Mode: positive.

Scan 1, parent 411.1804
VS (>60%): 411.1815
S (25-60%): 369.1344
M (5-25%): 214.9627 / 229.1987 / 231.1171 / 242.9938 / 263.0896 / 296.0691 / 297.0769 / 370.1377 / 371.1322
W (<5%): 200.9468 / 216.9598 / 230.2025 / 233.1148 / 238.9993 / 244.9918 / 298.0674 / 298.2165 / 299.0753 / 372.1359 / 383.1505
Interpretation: Precursor loses C3H6 to 369.1344, C6H12O6 to 231.1171. No confident formula. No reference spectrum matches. tR 35.2 min.

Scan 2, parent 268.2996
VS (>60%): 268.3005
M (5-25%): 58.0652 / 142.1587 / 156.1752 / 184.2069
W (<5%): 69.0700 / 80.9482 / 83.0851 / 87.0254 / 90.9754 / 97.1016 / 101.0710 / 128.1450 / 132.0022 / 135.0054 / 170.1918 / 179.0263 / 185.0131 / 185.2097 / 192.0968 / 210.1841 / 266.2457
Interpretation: Likely formula C18H37N ([M+H]+, ion C18H38N+). A better scan would help confirm this. tR 35.3 min.
Structure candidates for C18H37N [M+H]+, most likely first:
- Oleylamine, CCCCCCCCC=CCCCCCCCCN: 0.22
- N,N-dimethylhexadec-7-en-1-amine, CCCCCCCCC=CCCCCCCN(C)C: 0.09
- N,N-dimethylhexadec-12-en-1-amine, CCCC=CCCCCCCCCCCCN(C)C: 0.07
- N,N-dimethylhexadec-10-en-1-amine, CCCCCC=CCCCCCCCCCN(C)C: 0.06
- N,N-dimethylhexadec-9-en-1-amine, CCCCCCC=CCCCCCCCCN(C)C: 0.05
- not listed: 0.51
Fragment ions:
- 58.0652: C3H8N+
- 69.0700: C5H9+
- 83.0851: C6H11+
- 97.1016: C7H13+
- 142.1587: C9H20N+
- 156.1752: C10H22N+
- 184.2069: C12H26N+ (C6H12 lost)
- 268.3005: C18H38N+ (precursor)

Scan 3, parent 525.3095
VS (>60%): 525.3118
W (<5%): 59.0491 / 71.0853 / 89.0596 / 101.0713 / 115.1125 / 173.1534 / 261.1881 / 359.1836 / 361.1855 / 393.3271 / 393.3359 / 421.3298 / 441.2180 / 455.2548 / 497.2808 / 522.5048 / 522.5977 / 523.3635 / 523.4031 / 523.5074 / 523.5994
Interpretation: Precursor loses C2H4 to 497.2808. Low-mass fragments fit 115.1125 C7H15O+, 101.0713 C4H9N2O+, 89.0596 C4H9O2+, 71.0853 C5H11+, 59.0491 C3H7O+. Often a marker: 89.0596 (polyethylene glycol unit); isomers are possible. No confident formula. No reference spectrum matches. tR 35.1 min.

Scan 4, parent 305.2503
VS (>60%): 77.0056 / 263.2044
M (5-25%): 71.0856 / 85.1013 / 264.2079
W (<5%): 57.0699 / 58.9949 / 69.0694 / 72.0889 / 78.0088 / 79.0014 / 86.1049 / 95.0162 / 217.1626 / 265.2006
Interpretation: Likely formula C17H36O2S ([M+H]+, ion C17H37O2S+). tR 34.5 min.
Structure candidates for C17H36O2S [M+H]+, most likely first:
- CCCCCCCCCCCCS(=O)CCOC(C)C (in silico): 0.16
- not listed: 0.84
Fragment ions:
- 71.0856: C5H11+
- 77.0056: C2H5OS+
- 85.1013: C6H13+
- 95.0162: C2H7O2S+
- 217.1626: C12H25OS+ (C5H12O lost)
- 263.2044: C14H31O2S+ (C3H6 lost)

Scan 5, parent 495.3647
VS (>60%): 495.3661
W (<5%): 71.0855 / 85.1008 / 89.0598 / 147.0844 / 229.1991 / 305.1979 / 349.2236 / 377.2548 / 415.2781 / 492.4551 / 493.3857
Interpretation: Low-mass fragments fit 89.0598 C4H9O2+, 85.1008 C6H13+, 71.0855 C5H11+. Often a marker: 89.0598 (polyethylene glycol unit); isomers are possible. No confident formula. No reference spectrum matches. tR 34.3 min.

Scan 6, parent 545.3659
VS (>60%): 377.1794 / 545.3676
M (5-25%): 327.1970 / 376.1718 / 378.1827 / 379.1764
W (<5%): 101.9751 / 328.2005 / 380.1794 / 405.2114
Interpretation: Best ion formula, uncertain: C28H58NaO4S2+. tR 35.4 min.
Fragment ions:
- 327.1970: C16H32NaO3S+
- 377.1794: C16H34NaO4S2+
- 545.3676: C28H58NaO4S2+ (precursor)

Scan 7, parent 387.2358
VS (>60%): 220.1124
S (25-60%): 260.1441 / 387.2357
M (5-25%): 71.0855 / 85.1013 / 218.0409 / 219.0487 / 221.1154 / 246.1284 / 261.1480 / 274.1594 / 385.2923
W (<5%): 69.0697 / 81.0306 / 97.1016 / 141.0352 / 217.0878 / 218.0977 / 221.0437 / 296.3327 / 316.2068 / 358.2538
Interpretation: Low-mass fragments fit 85.1013 C6H13+, 71.0855 C5H11+. No confident formula. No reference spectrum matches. tR 35.2 min.

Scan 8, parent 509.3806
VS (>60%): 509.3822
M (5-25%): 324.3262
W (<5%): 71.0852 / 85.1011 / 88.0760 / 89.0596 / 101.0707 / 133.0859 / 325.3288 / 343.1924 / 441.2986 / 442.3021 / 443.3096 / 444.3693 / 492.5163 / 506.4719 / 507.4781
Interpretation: Low-mass fragments fit 101.0707 C4H9N2O+, 89.0596 C4H9O2+, 88.0760 C4H10NO+, 85.1011 C6H13+, 71.0852 C5H11+. Often a marker: 89.0596 (polyethylene glycol unit); isomers are possible. No confident formula. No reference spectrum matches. tR 34.8 min.

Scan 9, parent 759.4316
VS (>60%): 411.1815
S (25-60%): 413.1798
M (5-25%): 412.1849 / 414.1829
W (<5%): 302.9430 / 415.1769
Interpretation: Ranked ion formulas (unconfirmed): C42H63O12+ 0.58. Top candidate: [M+H]+ of C42H62O12. Assuming C42H63O12+: peaks explained: 413.1798 C20H29O9+, 411.1815 C24H27O6+. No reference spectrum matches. tR 35.2 min.

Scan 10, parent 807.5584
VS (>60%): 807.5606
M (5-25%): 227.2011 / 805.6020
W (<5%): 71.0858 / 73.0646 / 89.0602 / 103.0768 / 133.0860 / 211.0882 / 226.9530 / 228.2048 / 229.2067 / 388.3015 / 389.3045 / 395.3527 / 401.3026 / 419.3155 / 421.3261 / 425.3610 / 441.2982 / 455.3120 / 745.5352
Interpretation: Best ion formula, uncertain: C44H80NaO11+. This ion alone may not settle the call. tR 35.6 min.

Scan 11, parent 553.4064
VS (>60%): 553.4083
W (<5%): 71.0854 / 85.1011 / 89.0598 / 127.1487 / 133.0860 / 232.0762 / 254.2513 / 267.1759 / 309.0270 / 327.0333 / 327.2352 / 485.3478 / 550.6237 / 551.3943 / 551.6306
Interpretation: Low-mass fragments fit 127.1487 C9H19+, 89.0598 C4H9O2+, 85.1011 C6H13+, 71.0854 C5H11+. Often a marker: 89.0598 (polyethylene glycol unit); isomers are possible. Ranked ion formulas (unconfirmed): C32H57O7+ 0.11. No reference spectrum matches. tR 34.6 min.

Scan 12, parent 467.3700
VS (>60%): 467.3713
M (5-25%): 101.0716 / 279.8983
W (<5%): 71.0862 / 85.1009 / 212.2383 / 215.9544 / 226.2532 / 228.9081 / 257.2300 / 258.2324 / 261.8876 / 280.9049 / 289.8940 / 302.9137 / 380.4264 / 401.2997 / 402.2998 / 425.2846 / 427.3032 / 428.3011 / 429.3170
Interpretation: Low-mass fragments fit 101.0716 C4H9N2O+, 85.1009 C6H13+, 71.0862 C5H11+. No confident formula. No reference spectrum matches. tR 35.6 min.

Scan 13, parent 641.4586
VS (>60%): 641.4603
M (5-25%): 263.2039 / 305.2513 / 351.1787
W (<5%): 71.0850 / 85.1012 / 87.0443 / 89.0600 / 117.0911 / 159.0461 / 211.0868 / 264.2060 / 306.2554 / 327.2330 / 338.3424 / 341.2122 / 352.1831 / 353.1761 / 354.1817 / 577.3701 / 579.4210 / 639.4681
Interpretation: Low-mass fragments fit 117.0911 C6H13O2+, 89.0600 C4H9O2+, 87.0443 C4H7O2+, 85.1012 C6H13+, 71.0850 C5H11+. No confident formula. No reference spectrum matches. tR 34.4 min.

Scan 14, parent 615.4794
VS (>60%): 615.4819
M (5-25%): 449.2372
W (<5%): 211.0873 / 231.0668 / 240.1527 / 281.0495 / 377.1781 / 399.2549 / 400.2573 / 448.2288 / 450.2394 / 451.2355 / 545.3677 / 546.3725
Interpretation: Ion formula C33H68NaO8+; adduct and structure open. This ion alone may not settle the call. tR 35.6 min.

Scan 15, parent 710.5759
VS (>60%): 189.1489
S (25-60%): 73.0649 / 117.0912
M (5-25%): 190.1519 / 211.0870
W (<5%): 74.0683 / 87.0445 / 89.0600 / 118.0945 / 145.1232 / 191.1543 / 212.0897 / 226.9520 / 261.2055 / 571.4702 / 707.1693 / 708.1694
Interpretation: Best ion formula, uncertain: C38H80NO10+. tR 35.0 min.
Fragment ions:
- 73.0649: C4H9O+
- 117.0912: C6H13O2+
- 189.1489: C10H21O3+

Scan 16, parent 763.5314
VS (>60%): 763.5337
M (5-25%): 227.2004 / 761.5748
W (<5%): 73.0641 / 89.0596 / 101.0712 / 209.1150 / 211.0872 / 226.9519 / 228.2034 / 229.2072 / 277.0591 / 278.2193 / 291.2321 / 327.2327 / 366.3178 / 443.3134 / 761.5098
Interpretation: Ion formula C42H76NaO10+; adduct and structure open. This ion alone may not settle the call. tR 35.7 min.

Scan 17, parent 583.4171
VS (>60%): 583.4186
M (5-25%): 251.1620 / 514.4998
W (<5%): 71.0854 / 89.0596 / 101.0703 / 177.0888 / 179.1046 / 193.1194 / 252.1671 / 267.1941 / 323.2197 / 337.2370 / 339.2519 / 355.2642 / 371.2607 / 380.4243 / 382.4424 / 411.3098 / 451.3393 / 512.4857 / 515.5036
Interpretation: Best ion formula, uncertain: C31H60NaO8+. tR 34.1 min.
Fragment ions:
- 71.0854: C5H11+
- 177.0888: C9H14NaO2+
- 179.1046: C9H16NaO2+
- 193.1194: C10H18NaO2+
- 251.1620: C13H24NaO3+
- 267.1941: C14H28NaO3+
- 323.2197: C17H32NaO4+
- 337.2370: C18H34NaO4+
- 451.3393: C25H48NaO5+
- 583.4186: C31H60NaO8+ (precursor)

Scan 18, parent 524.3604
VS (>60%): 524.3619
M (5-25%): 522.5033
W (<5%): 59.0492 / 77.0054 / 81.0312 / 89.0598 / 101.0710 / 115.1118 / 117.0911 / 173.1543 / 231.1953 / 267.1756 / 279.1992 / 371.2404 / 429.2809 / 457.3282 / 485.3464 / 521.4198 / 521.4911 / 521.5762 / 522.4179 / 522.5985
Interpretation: Low-mass fragments fit 173.1543 C10H21O2+, 115.1118 C7H15O+, 101.0710 C4H9N2O+, 89.0598 C4H9O2+, 59.0492 C3H7O+. Often a marker: 89.0598 (polyethylene glycol unit); isomers are possible. No confident formula. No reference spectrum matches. tR 34.8 min.

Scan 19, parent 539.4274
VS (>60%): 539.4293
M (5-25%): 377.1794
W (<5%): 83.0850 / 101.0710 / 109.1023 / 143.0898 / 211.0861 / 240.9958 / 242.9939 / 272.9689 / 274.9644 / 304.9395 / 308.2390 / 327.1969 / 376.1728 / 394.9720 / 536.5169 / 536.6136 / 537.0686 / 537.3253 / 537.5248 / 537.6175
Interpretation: Low-mass fragments fit 101.0710 C4H9N2O+, 83.0850 C6H11+. No confident formula. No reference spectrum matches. tR 35.5 min.

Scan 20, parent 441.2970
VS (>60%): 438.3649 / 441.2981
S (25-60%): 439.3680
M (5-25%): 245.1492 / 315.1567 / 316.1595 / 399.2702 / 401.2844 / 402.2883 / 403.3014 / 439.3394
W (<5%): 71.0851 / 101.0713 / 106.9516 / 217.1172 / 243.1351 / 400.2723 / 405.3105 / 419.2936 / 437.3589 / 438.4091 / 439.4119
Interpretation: Ion formula C26H42NaO4+; adduct and structure open. tR 34.6 min.

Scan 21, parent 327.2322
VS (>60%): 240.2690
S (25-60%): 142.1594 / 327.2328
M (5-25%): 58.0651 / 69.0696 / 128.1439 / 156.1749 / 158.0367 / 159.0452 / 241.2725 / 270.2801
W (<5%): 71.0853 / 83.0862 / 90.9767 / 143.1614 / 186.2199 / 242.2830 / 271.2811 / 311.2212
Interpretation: Best ion formula, uncertain: C17H36NaO2S+. This ion alone may not settle the call. Much of the strong signal is not assigned to this ion. tR 34.1 min.

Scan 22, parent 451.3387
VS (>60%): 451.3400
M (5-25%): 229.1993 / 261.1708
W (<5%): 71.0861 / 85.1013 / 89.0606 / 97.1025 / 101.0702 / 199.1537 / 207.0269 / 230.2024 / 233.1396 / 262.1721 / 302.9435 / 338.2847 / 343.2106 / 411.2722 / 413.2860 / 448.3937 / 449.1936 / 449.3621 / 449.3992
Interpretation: Low-mass fragments fit 89.0606 C4H9O2+, 85.1013 C6H13+, 71.0861 C5H11+. No confident formula. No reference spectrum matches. tR 34.4 min.

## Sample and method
Organism: Pseudomonas fluorescens
Acquired on: maXis
Preparation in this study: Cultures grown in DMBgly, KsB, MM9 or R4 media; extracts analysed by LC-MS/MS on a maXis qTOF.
Strain: Pf0-1 LK194 Gac+
Medium: DMBgly
Study: Dataset Creation from GNPS Molcular Networking - Pseudomonas, streptomycetes, and Nocardia spp.
Accession: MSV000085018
